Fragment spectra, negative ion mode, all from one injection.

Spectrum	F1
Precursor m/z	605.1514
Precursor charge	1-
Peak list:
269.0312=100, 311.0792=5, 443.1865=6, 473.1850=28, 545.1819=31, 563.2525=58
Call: Best ion formula, uncertain: C28H29O15-. A better scan would help confirm this. It comes off at 90.8 min. Energy setting: 35.

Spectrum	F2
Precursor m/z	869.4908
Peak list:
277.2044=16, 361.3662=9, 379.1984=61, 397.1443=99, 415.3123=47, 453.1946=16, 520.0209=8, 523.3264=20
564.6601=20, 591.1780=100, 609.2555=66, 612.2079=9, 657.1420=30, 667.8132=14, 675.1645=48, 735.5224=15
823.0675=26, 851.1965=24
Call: Best ion formula, uncertain: C45H73O16-. A better scan would help confirm this. Much of the strong signal is not assigned to this ion. It comes off at 91.3 min. Energy setting: 35.

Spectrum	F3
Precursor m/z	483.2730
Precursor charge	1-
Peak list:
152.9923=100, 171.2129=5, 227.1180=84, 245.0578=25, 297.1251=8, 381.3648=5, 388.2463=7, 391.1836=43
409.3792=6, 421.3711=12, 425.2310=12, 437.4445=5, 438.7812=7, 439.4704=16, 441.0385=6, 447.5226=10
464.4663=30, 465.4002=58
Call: Best ion formula, uncertain: C22H44O9P-. Much of the strong signal is not assigned to this ion. It comes off at 90.4 min. Energy setting: 35.

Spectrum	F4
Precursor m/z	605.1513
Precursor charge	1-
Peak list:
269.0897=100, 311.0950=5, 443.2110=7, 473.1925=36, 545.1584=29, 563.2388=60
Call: Best ion formula, uncertain: C28H29O15-. A better scan would help confirm this. Much of the strong signal is not assigned to this ion. It comes off at 90.8 min. Energy setting: 35.

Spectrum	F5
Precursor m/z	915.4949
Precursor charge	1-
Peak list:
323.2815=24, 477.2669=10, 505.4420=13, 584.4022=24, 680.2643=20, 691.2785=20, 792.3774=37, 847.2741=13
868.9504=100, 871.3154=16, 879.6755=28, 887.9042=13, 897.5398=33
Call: Best ion formula, uncertain: C46H75O18-. This ion alone may not settle the call. Much of the strong signal is not assigned to this ion. It comes off at 91.4 min. Energy setting: 35.

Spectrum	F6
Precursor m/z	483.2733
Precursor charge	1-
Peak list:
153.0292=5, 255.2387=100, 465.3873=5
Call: Best ion formula, uncertain: C22H44O9P-. Much of the strong signal is not assigned to this ion. It comes off at 91.5 min. Energy setting: 35.

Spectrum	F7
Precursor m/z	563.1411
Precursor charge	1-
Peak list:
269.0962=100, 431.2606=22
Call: Ranked ion formulas (unconfirmed): C26H27O14-, score 0.84. If right, neutral C26H28O14, [M-H]-. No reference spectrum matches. It comes off at 91.4 min. Energy setting: 35.

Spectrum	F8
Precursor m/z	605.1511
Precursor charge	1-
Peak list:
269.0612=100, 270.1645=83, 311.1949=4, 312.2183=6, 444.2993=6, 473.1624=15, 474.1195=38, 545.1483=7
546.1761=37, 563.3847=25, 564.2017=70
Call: Best ion formula, uncertain: C28H29O15-. A better scan would help confirm this. It comes off at 90.6 min. Energy setting: 35.

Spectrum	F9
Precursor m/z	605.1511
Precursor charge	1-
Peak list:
269.0305=100 [C11H9O8-], 311.1376=5, 443.0986=8 [C22H19O10-], 473.1755=37, 545.1286=32 [C26H25O13- (C2H4O2 lost)], 563.1375=68, 587.4846=5
Call: Best ion formula, uncertain: C28H29O15-. It comes off at 91.2 min. Energy setting: 35.

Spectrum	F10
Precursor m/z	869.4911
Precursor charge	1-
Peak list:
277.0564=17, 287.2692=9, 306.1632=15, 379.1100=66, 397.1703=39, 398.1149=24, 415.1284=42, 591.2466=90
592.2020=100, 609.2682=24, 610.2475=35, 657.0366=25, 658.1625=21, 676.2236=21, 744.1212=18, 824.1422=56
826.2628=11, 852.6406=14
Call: Best ion formula, uncertain: C45H73O16-. A better scan would help confirm this. It comes off at 91.4 min. Energy setting: 35.

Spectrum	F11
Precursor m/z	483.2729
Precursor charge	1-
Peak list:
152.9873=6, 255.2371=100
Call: Best ion formula, uncertain: C22H44O9P-. Much of the strong signal is not assigned to this ion. It comes off at 91.0 min. Energy setting: 35.

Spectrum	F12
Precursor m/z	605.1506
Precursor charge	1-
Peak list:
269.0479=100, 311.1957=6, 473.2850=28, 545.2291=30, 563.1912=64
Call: Best ion formula, uncertain: C28H29O15-. A better scan would help confirm this. Much of the strong signal is not assigned to this ion. It comes off at 90.7 min. Energy setting: 35.

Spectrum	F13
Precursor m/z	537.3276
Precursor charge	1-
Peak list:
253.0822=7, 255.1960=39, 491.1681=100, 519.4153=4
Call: Best ion formula, uncertain: C26H49O11-. Much of the strong signal is not assigned to this ion. It comes off at 90.4 min. Energy setting: 35.

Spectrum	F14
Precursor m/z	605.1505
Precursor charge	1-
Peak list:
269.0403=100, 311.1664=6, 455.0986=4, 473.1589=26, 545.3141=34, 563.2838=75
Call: Best ion formula, uncertain: C28H29O15-. A better scan would help confirm this. Much of the strong signal is not assigned to this ion. It comes off at 91.3 min. Energy setting: 35.

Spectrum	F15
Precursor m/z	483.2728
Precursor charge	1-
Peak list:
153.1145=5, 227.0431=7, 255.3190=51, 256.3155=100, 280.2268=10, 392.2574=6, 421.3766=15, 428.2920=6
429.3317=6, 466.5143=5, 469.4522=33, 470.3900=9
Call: Best ion formula, uncertain: C22H44O9P-. A better scan would help confirm this. Much of the strong signal is not assigned to this ion. It comes off at 90.9 min. Energy setting: 35.

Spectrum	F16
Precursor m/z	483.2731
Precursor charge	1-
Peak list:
152.9404=5, 227.1058=4 [C8H20O5P-], 255.2119=100 [C19H27-], 391.3571=4, 465.3392=4
Call: A weak lead: LPG 16:0, C22H45O9P, [M-H]-. A better scan would help confirm this. It comes off at 91.5 min. Energy setting: 35.

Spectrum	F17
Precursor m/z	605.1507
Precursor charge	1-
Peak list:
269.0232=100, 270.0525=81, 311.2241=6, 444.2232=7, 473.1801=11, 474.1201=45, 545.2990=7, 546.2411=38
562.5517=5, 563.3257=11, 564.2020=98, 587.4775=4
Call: Best ion formula, uncertain: C28H29O15-. A better scan would help confirm this. It comes off at 90.3 min. Energy setting: 35.

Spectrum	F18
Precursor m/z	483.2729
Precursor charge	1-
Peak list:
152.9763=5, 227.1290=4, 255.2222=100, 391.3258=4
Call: Best ion formula, uncertain: C22H44O9P-. A better scan would help confirm this. It comes off at 90.5 min. Energy setting: 35.

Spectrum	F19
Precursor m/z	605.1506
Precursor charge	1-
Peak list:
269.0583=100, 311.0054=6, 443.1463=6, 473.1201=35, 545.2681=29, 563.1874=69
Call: Best ion formula, uncertain: C28H29O15-. A better scan would help confirm this. It comes off at 90.3 min. Energy setting: 35.

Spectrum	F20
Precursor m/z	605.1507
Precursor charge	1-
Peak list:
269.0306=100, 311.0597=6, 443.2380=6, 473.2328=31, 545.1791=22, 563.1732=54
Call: Best ion formula, uncertain: C28H29O15-. Much of the strong signal is not assigned to this ion. It comes off at 90.2 min. Energy setting: 35.

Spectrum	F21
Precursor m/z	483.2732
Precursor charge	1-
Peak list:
153.0207=6, 227.0988=4, 255.2337=100 [C16H31O2-]
Call: A weak lead: LPG 16:0, C22H45O9P, [M-H]-. A better scan would help confirm this. It comes off at 90.9 min. Energy setting: 35.

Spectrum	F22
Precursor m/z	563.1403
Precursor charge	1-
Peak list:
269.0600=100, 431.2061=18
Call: Ion formula C26H27O14-; adduct and structure open. A better scan would help confirm this. It comes off at 90.9 min. Energy setting: 35.
Structure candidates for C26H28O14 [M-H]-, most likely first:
- Apiin, O=c1cc(-c2ccc(O)cc2)oc2cc(OC3OC(CO)C(O)C(O)C3OC3OCC(O)(CO)C3O)cc(O)c12 (0.12)
- O=c1cc(-c2ccc(O)cc2)oc2cc(OC3OC(CO)C(OC4OCC(O)(CO)C4O)C(O)C3O)cc(O)c12 (0.03)
- none of these (0.85)

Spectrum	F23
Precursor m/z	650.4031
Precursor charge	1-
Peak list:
215.1202=100, 255.2114=87 [C19H27-], 452.2130=41, 587.4655=6, 603.9866=4, 606.1042=58, 630.8101=4, 632.0158=7
632.7149=5
Call: Best ion formula, uncertain: C32H61NO10P-. It comes off at 91.1 min. Energy setting: 35.

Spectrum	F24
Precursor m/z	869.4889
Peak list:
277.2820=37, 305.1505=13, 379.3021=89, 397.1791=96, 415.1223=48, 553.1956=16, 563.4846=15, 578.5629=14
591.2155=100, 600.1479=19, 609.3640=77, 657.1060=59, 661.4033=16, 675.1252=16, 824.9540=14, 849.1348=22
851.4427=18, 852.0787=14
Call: Best ion formula, uncertain: C45H73O16-. A better scan would help confirm this. It comes off at 91.3 min. Energy setting: 35.

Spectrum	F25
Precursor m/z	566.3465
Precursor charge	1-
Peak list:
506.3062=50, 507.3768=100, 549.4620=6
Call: Best ion formula, uncertain: C27H53NO9P-. It comes off at 90.2 min. Energy setting: 35.

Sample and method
Listed for the study as a whole: Petroselinum crispum, blank sample
Instrument: LTQ-FT (Thermo Fisher Scientific)
Sample metadata: tissue: shoot; treatment: greenhouse grown; organism: Petroselinum crispum; cultivar: Paramount
Title: LC-MS analysis of parsley
